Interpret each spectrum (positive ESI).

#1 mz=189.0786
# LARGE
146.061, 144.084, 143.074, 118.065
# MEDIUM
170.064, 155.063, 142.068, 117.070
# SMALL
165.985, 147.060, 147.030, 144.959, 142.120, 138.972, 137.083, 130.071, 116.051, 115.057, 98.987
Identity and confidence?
Mass differences fit CH2O2 to 143.074. Fragments with one fitting formula: 118.065 C8H8N+, 117.070 C9H9+. No confident formula. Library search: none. RT = 61 s

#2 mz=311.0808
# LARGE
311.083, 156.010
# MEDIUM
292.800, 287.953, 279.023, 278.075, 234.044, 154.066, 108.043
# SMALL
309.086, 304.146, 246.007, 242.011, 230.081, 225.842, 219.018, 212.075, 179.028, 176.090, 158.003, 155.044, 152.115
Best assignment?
Ion formula probably C12H15N4O4S+. RT = 167 s

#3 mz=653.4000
# LARGE
222.099 [C8H16NO6+], 204.088 [C8H14NO5+]
# MEDIUM
414.298, 367.113 [C16H19N2O8+], 186.075 [C8H12NO4+], 168.070, 144.068, 138.054 [C7H8NO2+], 126.056
# SMALL
519.317 [C26H47O10+ (C8H10N2 lost)], 507.692, 479.981, 432.964, 337.102, 312.913, 255.207 [C14H27N2O2+], 222.932, 221.975, 205.093, 204.049 [C7H10NO6+], 204.015 [C6H6NO7+], 189.128 [C13H17O+]
Best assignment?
Ion C34H57N2O10+, likely [M+H]+ of C34H56N2O10; structure open. (p = 0.83). RT = 221 s.
Structure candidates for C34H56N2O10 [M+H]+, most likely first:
- CC(=O)NC1C(OC2CC3CC(O)CCC3(C)C3CCC4(C)C(C(C)CCC(=O)NCC(=O)O)CCC4C23)OC(CO)C(O)C1O, p=0.30
- CC(=O)NC1C(OC2CCC3(C)C(C2)CC(O)C2C3CCC3(C)C(C(C)CCC(=O)NCC(=O)O)CCC23)OC(CO)C(O)C1O, p=0.30
- CC(=O)NC1C(OC2CCC3(C)C(CCC4C3CC(O)C3(C)C(C(C)CCC(=O)NCC(=O)O)CCC43)C2)OC(CO)C(O)C1O, p=0.10
- not listed, p=0.30

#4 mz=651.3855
# LARGE
204.086 [C8H14NO5+]
# MEDIUM
604.974, 560.741, 510.273 [C26H40NO9+ (C8H15NO lost)], 463.810, 450.710, 418.216, 392.075, 338.108 [C12H20NO10+], 337.104, 322.114 [C12H20NO9+], 320.207 [C15H30NO6+], 244.921, 222.107, 218.030 [C7H8NO7+], 213.056 [C13H9O3+], 205.131, 205.092, 186.071, 168.070, 138.056 [C7H8NO2+], 126.058
Best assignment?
Ion formula probably C34H55N2O10+. (p = 0.82). RT = 225 s

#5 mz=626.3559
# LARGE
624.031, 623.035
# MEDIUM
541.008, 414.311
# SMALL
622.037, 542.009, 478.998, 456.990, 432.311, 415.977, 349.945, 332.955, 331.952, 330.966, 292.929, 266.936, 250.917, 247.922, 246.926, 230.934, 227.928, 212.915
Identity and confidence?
Composition C32H52NO11+; not identified further. A better scan would help confirm this. Much of the strong signal is not assigned to this ion. RT = 230 s

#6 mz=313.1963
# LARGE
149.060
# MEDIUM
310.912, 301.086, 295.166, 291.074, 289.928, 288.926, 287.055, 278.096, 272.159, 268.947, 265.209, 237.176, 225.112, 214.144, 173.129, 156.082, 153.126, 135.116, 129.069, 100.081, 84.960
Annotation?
No confident formula. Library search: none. RT = 239 s

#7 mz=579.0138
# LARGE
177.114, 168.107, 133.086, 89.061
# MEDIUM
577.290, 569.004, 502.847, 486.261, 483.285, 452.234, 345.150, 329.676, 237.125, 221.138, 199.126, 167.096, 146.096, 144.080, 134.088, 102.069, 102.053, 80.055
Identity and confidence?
Fragments with one fitting formula: 146.096 C10H12N+, 89.061 C4H9O2+. No confident formula. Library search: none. RT = 256 s

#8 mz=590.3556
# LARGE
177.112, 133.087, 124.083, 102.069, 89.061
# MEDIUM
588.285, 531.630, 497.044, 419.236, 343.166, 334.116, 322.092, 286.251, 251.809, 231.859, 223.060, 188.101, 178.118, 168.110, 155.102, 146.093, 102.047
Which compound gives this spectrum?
Fragments with one fitting formula: 89.061 C4H9O2+. No confident formula. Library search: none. RT = 257 s

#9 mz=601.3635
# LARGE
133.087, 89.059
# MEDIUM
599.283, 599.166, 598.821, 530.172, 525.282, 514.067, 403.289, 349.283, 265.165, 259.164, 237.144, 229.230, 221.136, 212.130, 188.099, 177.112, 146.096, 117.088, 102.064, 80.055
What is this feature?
Fragments with one fitting formula: 89.059 C4H9O2+. No confident formula. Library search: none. RT = 258 s

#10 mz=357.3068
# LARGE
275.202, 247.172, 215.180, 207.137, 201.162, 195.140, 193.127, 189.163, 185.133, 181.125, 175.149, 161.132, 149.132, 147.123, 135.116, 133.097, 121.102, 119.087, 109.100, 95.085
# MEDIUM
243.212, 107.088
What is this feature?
Fragments with one fitting formula: 149.132 C11H17+, 121.102 C9H13+, 119.087 C9H11+. No confident formula. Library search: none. RT = 312 s

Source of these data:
Organism or sample type: Homo sapiens
MS platform: impact
Sample metadata: method: C18 reverse phase, ESI positive, Maxis Impact HD; extract: ethanol-water (9:1); time: day 18; clinical group: healthy; material: feces
Title: Malawi Legume Study
Keywords: Stool, metabolomics
MassIVE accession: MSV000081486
